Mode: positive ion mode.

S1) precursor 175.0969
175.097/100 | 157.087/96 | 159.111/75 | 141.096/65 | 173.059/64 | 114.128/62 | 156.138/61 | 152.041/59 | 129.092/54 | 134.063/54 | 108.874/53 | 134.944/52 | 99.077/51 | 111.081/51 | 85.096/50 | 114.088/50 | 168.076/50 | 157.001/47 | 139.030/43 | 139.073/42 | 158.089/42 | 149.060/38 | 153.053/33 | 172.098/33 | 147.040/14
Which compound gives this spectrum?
Tentative composition C8H15O4+. Much of the strong signal is not assigned to this ion. Retention 166 s.

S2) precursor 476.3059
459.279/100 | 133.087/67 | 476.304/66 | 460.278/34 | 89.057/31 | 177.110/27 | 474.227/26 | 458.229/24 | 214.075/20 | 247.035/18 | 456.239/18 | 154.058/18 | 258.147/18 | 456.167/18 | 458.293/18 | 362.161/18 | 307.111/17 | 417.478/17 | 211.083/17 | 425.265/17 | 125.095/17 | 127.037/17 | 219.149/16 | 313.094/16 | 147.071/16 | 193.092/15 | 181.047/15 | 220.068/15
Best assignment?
Tentative composition C20H46NO11+. Much of the strong signal is not assigned to this ion. Retention 169 s.

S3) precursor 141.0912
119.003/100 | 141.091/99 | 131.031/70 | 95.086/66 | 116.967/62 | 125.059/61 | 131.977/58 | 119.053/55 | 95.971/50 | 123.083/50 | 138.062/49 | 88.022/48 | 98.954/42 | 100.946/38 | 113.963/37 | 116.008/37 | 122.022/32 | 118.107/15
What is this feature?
Tentative composition C8H13O2+. Retention 188 s.

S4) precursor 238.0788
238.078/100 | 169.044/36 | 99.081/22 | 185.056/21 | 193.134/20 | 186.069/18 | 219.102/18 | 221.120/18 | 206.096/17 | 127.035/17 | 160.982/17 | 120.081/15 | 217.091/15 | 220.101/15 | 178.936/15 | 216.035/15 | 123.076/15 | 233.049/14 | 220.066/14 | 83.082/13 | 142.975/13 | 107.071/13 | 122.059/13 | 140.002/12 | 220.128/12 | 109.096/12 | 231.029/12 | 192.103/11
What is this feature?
Small ions: 107.071 C4H11O3+. Retention 172 s.

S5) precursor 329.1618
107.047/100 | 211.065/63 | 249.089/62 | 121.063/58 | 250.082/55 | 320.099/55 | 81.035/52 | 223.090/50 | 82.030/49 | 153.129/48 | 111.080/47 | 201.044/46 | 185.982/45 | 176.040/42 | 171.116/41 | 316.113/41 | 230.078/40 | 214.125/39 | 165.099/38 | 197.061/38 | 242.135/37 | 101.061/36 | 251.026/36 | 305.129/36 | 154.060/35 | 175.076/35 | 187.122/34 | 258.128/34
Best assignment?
Tentative composition C16H25O7+. This spectrum alone may not be enough to confirm it. Much of the strong signal is not assigned to this ion. Retention 161 s.

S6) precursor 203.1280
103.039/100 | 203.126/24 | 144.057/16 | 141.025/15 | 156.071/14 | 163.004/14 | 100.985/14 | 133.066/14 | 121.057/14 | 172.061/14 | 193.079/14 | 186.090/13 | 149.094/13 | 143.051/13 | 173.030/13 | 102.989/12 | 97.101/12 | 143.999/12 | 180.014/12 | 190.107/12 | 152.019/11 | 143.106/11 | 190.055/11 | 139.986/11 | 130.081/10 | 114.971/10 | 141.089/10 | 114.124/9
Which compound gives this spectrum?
Tentative composition C10H19O4+. Much of the strong signal is not assigned to this ion. Retention 181 s.

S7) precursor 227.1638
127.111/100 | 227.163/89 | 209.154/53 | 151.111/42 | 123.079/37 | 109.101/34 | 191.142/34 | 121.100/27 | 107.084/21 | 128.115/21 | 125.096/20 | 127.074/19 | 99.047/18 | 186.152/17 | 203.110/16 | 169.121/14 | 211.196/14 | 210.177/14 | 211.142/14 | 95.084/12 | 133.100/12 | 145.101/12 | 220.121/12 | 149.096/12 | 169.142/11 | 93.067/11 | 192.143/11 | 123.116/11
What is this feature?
Tentative composition C13H23O3+. Retention 185 s.

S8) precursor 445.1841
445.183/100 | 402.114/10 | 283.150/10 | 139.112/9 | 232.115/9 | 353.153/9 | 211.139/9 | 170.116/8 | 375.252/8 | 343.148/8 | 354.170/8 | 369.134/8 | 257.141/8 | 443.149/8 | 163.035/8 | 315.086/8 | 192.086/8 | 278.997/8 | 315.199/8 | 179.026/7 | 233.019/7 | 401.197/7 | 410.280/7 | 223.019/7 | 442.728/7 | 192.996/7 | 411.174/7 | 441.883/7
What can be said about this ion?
Tentative composition C22H30NaO8+. Another ion of the same compound would help confirm this. Retention 194 s.

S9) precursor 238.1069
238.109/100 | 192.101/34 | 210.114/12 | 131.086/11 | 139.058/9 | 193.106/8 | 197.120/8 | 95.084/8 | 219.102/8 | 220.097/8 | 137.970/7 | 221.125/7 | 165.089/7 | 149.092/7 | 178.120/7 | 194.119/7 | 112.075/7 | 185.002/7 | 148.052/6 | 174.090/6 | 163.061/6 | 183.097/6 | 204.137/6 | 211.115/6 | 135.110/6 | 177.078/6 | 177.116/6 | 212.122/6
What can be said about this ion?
Tentative composition C12H16NO4+. Retention 197 s.

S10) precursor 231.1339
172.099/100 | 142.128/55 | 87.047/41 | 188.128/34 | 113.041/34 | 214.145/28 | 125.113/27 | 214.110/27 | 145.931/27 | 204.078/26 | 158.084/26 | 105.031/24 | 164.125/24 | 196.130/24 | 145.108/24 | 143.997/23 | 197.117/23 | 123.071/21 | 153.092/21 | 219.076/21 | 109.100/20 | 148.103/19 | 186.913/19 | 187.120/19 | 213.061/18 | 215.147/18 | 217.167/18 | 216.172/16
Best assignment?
Neutral losses: HNCO to 188.128. Retention 176 s.

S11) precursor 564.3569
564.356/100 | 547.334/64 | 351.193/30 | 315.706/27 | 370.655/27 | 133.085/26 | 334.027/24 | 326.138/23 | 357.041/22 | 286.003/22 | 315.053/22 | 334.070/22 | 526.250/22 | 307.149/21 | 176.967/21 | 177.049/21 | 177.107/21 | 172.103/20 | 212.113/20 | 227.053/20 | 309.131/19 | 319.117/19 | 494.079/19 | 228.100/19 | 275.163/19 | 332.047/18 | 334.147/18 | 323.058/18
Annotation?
Tentative composition C24H54NO13+. A better scan would help confirm this. Much of the strong signal is not assigned to this ion. Retention 180 s.

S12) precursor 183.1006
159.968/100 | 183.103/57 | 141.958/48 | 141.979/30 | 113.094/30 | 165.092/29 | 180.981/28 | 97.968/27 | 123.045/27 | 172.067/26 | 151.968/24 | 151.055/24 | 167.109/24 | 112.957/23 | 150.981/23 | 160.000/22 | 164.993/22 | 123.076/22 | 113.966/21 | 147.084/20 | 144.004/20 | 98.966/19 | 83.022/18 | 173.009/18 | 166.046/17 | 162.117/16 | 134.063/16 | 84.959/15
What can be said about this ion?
Tentative composition C10H15O3+. This spectrum alone may not be enough to confirm it. Much of the strong signal is not assigned to this ion. Retention 150 s.

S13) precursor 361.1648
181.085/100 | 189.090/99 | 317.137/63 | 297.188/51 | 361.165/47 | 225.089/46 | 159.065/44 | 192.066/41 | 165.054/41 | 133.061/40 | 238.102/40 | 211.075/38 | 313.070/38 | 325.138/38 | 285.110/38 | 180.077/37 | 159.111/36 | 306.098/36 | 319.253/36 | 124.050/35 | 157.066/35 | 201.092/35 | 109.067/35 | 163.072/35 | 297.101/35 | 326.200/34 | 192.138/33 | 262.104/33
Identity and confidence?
Tentative composition C20H25O6+. A better scan would help confirm this. Much of the strong signal is not assigned to this ion. Retention 182 s.

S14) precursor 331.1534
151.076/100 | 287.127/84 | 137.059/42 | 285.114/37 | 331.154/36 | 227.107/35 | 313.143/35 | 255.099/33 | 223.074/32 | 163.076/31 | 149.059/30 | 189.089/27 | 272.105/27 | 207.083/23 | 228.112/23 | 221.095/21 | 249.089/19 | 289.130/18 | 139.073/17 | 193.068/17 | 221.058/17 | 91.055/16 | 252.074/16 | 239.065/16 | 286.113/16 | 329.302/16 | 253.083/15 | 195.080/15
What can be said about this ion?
Likely formula C19H22O5 ([M+H]+, ion C19H23O5+). Retention 178 s.

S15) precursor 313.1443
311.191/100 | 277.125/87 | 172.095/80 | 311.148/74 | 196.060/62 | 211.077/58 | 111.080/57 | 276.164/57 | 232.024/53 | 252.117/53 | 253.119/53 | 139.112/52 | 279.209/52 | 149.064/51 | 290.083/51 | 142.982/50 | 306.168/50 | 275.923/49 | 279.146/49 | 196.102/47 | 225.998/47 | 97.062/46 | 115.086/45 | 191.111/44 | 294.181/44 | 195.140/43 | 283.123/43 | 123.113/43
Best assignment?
Tentative composition C19H21O4+. Much of the strong signal is not assigned to this ion. Retention 175 s.

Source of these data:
Organism or sample type: Homo sapiens
Instrument: maXis
Preparation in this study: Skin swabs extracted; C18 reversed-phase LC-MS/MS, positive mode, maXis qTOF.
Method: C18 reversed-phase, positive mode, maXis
Material: skin swab
Title: Skin of the Hadza - C18-LC-MS/MS Positive Polarity
